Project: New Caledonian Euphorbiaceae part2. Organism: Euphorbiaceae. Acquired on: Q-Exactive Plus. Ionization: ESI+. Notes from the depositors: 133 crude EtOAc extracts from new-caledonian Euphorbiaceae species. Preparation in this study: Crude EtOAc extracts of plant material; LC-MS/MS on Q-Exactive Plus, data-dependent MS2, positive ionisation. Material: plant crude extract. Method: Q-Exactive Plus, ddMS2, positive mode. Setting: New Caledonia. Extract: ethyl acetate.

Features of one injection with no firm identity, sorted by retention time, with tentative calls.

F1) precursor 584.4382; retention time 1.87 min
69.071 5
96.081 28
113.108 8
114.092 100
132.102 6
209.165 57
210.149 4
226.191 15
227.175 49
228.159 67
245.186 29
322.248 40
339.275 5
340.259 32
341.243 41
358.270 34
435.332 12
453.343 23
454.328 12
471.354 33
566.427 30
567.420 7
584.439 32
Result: Small ions: 132.102 C6H14NO2+, 114.092 C6H12NO+, 113.108 C6H13N2+, 96.081 C6H10N+, 69.071 C5H9+.

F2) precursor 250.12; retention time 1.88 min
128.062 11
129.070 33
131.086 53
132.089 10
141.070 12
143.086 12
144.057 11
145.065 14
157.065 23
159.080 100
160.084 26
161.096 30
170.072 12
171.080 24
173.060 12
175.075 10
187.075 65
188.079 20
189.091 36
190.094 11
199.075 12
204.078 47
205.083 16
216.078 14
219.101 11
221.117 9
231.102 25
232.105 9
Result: Small ions: 143.086 C11H11+, 141.070 C11H9+, 131.086 C10H11+, 129.070 C10H9+.

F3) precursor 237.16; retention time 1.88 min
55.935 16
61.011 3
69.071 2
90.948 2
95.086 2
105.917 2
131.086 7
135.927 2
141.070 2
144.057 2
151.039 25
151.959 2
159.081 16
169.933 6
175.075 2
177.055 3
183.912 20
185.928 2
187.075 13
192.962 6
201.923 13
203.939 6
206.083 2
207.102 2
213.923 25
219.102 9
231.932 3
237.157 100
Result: Likely inorganic or metal-containing ion. A better scan would help confirm this. Confidence 0.78.

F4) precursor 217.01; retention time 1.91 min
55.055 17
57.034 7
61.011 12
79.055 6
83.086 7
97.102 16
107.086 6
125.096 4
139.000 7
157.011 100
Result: Small ions: 57.034 C3H5O+.

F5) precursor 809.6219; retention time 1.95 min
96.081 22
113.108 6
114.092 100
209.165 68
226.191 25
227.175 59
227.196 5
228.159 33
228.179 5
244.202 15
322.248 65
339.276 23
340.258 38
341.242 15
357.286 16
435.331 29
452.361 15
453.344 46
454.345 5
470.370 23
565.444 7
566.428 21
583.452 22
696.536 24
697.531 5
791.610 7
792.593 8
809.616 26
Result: Small ions: 114.092 C6H12NO+, 113.108 C6H13N2+, 96.081 C6H10N+.

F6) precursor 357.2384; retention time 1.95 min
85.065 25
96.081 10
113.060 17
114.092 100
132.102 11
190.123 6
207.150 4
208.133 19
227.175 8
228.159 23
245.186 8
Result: Small ions: 132.102 C6H14NO2+, 114.092 C6H12NO+, 113.060 C6H9O2+, 96.081 C6H10N+, 85.065 C5H9O+.

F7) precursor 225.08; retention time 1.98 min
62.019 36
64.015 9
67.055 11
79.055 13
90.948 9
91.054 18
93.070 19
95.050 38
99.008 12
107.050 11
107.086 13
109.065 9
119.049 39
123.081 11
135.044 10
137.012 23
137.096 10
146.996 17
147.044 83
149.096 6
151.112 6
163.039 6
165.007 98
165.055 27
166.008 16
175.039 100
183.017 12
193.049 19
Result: Small ions: 149.096 C10H13O+, 137.096 C9H13O+, 123.081 C8H11O+, 109.065 C7H9O+, 107.086 C8H11+, 107.050 C7H7O+, 95.050 C6H7O+, 93.070 C7H9+, 91.054 C7H7+, 79.055 C6H7+, 67.055 C5H7+.

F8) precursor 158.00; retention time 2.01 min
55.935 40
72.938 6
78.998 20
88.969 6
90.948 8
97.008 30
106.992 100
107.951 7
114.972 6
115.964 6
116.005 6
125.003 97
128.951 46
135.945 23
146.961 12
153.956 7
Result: Likely inorganic or metal-containing ion. Confidence 0.80.
